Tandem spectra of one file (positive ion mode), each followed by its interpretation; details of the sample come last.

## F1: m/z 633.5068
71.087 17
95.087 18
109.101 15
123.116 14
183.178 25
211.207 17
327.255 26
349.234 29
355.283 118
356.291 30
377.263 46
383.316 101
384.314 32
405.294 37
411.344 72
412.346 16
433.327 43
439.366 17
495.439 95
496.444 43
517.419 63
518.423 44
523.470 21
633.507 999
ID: Composition C37H70NaO6+; not identified further. This scan alone may not settle the call. Eluted at 605 s.

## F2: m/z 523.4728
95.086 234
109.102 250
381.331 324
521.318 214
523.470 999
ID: Tentative composition C33H63O4+. Eluted at 635 s.

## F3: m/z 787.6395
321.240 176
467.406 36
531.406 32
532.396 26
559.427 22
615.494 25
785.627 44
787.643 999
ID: Tentative composition C47H88NaO7+. Eluted at 779 s.

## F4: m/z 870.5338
86.098 239
155.081 152 C7H11N2O2+
297.216 116 C14H27N5O2+•
320.160 999
321.164 196
325.212 969 C17H29N2O4+
326.216 178
433.245 74
434.244 44
438.297 965 C23H40N3O5+
439.299 290
551.380 208
552.386 78
ID: Tentative composition C45H72N7O10+. Eluted at 405 s.

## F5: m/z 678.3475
382.168 45
422.206 81
468.213 45
495.257 87 C25H36N4NaO5+
565.268 286
566.267 62
678.347 999 C34H49N5NaO8+ precursor
ID: Tentative composition C34H49N5NaO8+. Eluted at 345 s.

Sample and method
Source given for the study: food metagenome
Mass spectrometer: maXis
Material: beverage
Method: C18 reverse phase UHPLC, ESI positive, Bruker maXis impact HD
Food category: beverage_nonalcoholic
Setting: liquid
Extract: ethanol-water (9:1)
Data set: GFOP - Food - Beverage - Data set 1
MassIVE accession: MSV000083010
